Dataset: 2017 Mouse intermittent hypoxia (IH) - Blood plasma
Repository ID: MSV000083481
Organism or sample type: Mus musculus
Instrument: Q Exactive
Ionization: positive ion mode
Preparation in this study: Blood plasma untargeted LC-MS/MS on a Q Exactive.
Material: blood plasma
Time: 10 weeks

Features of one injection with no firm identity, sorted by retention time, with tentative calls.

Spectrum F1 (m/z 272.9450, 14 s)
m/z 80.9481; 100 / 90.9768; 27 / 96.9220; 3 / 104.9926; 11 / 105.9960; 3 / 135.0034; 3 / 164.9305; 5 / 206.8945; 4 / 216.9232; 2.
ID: Likely inorganic or metal-containing ion.

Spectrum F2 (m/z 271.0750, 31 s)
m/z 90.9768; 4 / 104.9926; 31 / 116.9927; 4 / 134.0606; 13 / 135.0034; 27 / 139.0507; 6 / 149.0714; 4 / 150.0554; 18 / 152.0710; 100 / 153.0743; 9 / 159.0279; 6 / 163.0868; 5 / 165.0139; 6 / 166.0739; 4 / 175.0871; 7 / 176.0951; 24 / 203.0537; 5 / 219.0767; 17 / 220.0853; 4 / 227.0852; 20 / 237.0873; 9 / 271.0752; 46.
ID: [M+H]+ of C11H14N2O4S; best candidate, uncertain: Cc1ncc(CO)c(C2NC(C(=O)O)CS2)c1O.
Peak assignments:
  271.0752: precursor
  237.0873: C11H13N2O4+ loss of H2S
  227.0852: C10H15N2O2S+ loss of CO2
  219.0767: C11H11N2O3+ loss of H4OS
  176.0951: C10H12N2O+•
  175.0871: C10H11N2O+ loss of CH4O3S
  163.0868: C9H11N2O+ loss of C2H4O3S
  152.0710: C8H10NO2+ loss of C3H5NO2S
  150.0554: C8H8NO2+ loss of C3H7NO2S
  149.0714: C8H9N2O+ loss of C3H6O3S
  139.0507: C6H7N2O2+ loss of C5H8O2S
  134.0606: C8H8NO+ loss of C3H7NO3S
  116.9927: C2HN2O4+ loss of C9H14S
Structure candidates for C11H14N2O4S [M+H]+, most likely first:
  Cc1ncc(CO)c(C2NC(C(=O)O)CS2)c1O, p=0.52
  Cc1ncc(CO)c(C=NC(CS)C(=O)O)c1O (in silico), p=0.07
  not listed, p=0.41

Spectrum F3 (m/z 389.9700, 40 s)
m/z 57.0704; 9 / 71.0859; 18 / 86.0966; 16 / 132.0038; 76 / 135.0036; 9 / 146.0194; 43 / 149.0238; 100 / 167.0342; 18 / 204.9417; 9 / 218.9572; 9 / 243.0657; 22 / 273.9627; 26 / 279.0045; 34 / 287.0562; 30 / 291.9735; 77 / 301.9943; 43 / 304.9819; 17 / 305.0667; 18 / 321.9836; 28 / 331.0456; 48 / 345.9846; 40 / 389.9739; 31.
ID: By mass alone: 86.0966 C5H12N+, 71.0859 C5H11+, 57.0704 C4H9+.

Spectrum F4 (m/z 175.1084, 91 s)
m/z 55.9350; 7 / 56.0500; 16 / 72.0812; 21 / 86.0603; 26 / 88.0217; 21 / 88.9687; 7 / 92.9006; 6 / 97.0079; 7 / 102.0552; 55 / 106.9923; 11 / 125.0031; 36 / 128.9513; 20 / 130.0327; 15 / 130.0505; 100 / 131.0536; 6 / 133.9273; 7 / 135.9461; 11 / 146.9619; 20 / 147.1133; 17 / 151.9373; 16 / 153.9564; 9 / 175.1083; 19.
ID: Ion C7H15N2O3+, likely [M+H]+ of C7H14N2O3; structure open.
Peak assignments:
  175.1083: precursor
  147.1133: C6H15N2O2+ loss of CO
  130.0505: C5H8NO3+ loss of C2H7N
  102.0552: C4H8NO2+ loss of C3H7NO
  86.0603: C4H8NO+ loss of C3H7NO2
  72.0812: C4H10N+ loss of C3H5NO3
  56.0500: C3H6N+ loss of C4H9NO3

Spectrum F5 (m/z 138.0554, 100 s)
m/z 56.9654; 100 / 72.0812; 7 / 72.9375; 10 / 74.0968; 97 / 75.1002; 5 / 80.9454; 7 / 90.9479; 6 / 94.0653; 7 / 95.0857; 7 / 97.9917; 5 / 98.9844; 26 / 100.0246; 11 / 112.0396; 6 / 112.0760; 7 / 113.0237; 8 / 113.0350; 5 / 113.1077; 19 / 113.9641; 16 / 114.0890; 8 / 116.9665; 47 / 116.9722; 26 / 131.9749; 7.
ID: Ion formula probably C7H8NO2+. This spectrum alone may not be enough to confirm it. Much of the strong signal is not assigned to this ion.

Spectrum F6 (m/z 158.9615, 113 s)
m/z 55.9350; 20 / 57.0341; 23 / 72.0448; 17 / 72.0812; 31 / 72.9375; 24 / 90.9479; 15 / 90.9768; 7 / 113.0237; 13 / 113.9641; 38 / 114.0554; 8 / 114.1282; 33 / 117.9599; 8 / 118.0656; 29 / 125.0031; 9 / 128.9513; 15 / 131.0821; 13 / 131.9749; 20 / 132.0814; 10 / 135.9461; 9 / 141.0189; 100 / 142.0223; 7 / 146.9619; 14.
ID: Reads as iron adduct ion (FeC3H5NO3+). A better scan would help confirm this.

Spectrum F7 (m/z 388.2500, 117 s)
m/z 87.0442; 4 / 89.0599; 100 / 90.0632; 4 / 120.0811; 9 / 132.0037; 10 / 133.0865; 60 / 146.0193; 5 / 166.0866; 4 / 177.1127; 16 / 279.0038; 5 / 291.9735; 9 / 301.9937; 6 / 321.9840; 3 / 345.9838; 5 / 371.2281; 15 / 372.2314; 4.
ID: Ranked ion formulas (unconfirmed): C20H38NO4S+ (71% of fragment height). By mass alone: 133.0865 C6H13O3+, 120.0811 C8H10N+, 89.0599 C4H9O2+.

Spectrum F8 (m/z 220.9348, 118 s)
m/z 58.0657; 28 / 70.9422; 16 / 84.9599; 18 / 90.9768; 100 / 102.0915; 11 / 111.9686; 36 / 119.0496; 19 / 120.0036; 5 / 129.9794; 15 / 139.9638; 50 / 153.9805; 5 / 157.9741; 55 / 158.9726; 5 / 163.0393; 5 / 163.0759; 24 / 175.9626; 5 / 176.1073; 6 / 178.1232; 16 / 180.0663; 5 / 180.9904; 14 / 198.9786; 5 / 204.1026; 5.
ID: Likely inorganic or metal-containing ion.

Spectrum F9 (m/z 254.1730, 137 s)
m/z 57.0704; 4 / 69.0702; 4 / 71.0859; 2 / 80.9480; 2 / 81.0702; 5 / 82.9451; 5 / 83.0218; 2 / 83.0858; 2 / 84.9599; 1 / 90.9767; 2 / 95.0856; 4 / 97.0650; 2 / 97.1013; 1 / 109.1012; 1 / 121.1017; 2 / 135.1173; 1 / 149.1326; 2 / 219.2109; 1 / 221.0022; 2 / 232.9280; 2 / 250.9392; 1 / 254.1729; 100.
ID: By mass alone: 97.1013 C7H13+, 83.0858 C6H11+, 71.0859 C5H11+, 69.0702 C5H9+, 57.0704 C4H9+.

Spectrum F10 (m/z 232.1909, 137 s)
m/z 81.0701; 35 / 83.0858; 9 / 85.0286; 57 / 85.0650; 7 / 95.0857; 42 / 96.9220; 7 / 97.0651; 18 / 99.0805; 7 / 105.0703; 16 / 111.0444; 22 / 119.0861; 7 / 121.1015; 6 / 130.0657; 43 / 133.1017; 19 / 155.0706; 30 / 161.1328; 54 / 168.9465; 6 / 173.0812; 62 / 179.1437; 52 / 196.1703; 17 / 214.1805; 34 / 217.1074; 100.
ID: Ion formula probably C12H26NO3+. This spectrum alone may not be enough to confirm it.
Peak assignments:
  214.1805: C12H24NO2+ loss of H2O
  196.1703: C12H22NO+ loss of 2 H2O
  179.1437: C12H19O+ loss of 2 H2O + NH3
  161.1328: C12H17+ loss of H9NO3
  133.1017: C10H13+ loss of C2H13NO3
  121.1015: C9H13+ loss of C3H13NO3
  119.0861: C9H11+ loss of C3H15NO3
  111.0444: C6H7O2+ loss of C6H19NO
  105.0703: C8H9+ loss of C4H17NO3
  99.0805: C6H11O+ loss of C6H15NO2
  97.0651: C6H9O+ loss of C6H17NO2
  95.0857: C7H11+ loss of C5H15NO3
  85.0650: C5H9O+ loss of C7H17NO2
  85.0286: C4H5O2+ loss of C8H21NO
  83.0858: C6H11+ loss of C6H15NO3
  81.0701: C6H9+ loss of C6H17NO3

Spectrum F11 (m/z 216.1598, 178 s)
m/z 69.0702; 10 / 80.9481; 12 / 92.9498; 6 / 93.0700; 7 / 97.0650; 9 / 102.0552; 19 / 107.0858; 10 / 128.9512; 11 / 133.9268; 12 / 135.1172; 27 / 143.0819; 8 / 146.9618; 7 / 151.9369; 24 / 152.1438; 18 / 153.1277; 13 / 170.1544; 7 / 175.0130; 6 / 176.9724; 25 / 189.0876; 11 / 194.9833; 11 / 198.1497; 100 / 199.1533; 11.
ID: Ion C11H22NO3+, likely [M+H]+ of C11H21NO3; structure open.
Peak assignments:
  198.1497: C11H20NO2+ loss of H2O
  170.1544: C10H20NO+ loss of CH2O2
  153.1277: C10H17O+ loss of CH5NO2
  152.1438: C10H18N+ loss of CH2O2 + H2O
  135.1172: C10H15+ loss of CH7NO3
  107.0858: C8H11+ loss of C3H11NO3
  102.0552: C4H8NO2+ loss of C7H14O
  97.0650: C6H9O+ loss of C5H13NO2
  93.0700: C7H9+ loss of C4H13NO3
  69.0702: C5H9+ loss of C6H13NO3
Structure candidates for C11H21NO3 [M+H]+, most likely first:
  11-amino-11-oxoundecanoic acid, NC(=O)CCCCCCCCCC(=O)O (in silico), p=0.12
  not listed, p=0.88

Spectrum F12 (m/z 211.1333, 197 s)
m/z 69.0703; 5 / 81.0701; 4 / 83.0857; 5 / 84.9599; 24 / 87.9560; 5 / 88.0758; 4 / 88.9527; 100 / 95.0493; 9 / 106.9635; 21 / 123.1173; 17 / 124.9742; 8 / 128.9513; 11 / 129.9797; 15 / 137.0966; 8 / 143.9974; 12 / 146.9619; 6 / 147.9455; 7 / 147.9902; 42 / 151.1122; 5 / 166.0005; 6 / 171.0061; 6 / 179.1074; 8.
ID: Ion formula probably C12H19O3+. Much of the strong signal is not assigned to this ion.

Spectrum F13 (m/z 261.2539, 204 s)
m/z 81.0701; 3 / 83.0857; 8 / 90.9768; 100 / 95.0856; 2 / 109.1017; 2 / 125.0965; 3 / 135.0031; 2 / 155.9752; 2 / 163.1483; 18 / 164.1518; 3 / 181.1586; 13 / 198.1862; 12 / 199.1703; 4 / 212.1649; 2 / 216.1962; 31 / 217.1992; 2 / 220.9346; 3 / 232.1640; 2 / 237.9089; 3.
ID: Mass differences fit C2H7N to 216.1962. By mass alone: 83.0857 C6H11+.

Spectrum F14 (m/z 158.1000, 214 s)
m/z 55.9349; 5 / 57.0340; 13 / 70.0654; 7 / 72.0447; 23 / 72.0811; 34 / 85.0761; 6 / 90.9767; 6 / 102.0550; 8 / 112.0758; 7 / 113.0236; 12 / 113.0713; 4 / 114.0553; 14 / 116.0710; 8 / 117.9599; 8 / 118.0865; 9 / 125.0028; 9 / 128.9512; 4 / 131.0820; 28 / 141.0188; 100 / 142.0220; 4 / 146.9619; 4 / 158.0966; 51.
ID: By mass alone: 72.0811 C4H10N+, 70.0654 C4H8N+.

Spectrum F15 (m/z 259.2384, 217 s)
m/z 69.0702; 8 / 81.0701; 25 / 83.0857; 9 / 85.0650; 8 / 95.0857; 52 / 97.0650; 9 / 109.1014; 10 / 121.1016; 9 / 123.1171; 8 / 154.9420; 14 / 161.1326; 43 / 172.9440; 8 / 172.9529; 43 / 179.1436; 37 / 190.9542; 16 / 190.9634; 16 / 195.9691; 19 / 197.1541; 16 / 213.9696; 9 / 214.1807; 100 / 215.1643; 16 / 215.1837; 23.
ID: Mass differences fit C2H7N to 214.1807. By mass alone: 123.1171 C9H15+, 109.1014 C8H13+, 95.0857 C7H11+, 83.0857 C6H11+, 81.0701 C6H9+, 69.0702 C5H9+.

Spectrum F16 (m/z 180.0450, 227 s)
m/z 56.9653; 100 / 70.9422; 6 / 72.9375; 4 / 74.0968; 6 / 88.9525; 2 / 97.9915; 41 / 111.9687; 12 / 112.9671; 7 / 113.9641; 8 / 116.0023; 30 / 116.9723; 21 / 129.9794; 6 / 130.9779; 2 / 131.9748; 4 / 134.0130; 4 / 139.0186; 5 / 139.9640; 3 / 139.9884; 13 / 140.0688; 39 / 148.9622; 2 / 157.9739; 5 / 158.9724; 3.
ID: Reads as calcium adduct ion (CaC6H10N3O+). A better scan would help confirm this.

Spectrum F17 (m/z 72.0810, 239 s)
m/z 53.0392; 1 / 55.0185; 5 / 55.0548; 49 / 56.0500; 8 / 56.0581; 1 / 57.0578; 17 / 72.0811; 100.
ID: Ion C4H10N+, likely [M+H]+ of C4H9N; structure open.
Peak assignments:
  72.0811: precursor
  56.0500: C3H6N+ loss of CH4
  55.0548: C4H7+ loss of NH3
Structure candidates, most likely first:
  Pyrrolidine, C1CCNC1 as [M+H]+, p=0.24
  1-amino-2-methylpropan-2-ol, CC(C)(O)CN as [M+H-H2O]+, p=0.05
  not listed, p=0.71

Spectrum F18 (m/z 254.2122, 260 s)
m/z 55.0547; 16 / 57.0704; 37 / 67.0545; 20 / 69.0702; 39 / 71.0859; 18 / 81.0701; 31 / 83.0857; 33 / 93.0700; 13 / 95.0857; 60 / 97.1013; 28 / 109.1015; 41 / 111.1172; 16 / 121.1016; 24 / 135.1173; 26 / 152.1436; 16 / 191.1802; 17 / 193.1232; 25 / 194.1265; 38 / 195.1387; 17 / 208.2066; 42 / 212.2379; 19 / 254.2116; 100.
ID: Ion formula probably C15H28NO2+. This spectrum alone may not be enough to confirm it.
Peak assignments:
  254.2116: precursor
  208.2066: C14H26N+ loss of CH2O2
  195.1387: C12H19O2+ loss of C3H9N
  191.1802: C14H23+ loss of CH5NO2
  152.1436: C10H18N+ loss of C5H10O2
  135.1173: C10H15+ loss of C5H13NO2
  121.1016: C9H13+ loss of C6H15NO2
  111.1172: C8H15+ loss of C7H13NO2
  109.1015: C8H13+ loss of C7H15NO2
  97.1013: C7H13+ loss of C8H15NO2
  95.0857: C7H11+ loss of C8H17NO2
  93.0700: C7H9+ loss of C8H19NO2
  83.0857: C6H11+ loss of C9H17NO2
  81.0701: C6H9+ loss of C9H19NO2
  71.0859: C5H11+ loss of C10H17NO2
  69.0702: C5H9+ loss of C10H19NO2
  67.0545: C5H7+ loss of C10H21NO2
  57.0704: C4H9+ loss of C11H19NO2
  55.0547: C4H7+ loss of C11H21NO2

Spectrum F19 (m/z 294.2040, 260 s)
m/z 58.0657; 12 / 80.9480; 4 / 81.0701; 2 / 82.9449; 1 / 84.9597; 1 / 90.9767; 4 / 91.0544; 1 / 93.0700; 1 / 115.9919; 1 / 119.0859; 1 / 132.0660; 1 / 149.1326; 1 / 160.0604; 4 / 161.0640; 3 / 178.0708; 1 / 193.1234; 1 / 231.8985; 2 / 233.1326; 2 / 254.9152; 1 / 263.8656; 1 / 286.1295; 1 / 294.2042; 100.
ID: By mass alone: 132.0660 C5H10NO3+, 93.0700 C7H9+, 91.0544 C7H7+, 81.0701 C6H9+, 58.0657 C3H8N+.

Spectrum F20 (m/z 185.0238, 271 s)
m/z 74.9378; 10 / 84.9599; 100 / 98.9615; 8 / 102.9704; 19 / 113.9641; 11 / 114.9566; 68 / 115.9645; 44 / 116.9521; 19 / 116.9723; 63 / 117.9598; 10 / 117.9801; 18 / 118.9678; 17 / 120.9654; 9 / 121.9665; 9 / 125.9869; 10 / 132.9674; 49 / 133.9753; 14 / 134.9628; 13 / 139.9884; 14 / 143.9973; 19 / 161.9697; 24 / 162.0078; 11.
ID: Likely inorganic or metal-containing ion.

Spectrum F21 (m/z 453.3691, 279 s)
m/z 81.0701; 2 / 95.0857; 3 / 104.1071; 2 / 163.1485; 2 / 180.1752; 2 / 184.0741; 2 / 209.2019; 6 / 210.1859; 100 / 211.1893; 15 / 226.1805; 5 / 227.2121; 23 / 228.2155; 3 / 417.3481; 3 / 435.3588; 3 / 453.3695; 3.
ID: Ion formula probably C26H49N2O4+.
Peak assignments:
  453.3695: precursor
  227.2121: C13H27N2O+
  226.1805: C13H24NO2+
  210.1859: C13H24NO+
  209.2019: C13H25N2+

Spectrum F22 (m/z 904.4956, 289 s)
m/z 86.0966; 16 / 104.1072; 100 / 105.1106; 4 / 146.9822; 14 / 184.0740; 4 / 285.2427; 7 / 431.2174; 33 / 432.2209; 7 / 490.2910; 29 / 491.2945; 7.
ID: By mass alone: 104.1072 C5H14NO+, 86.0966 C5H12N+.
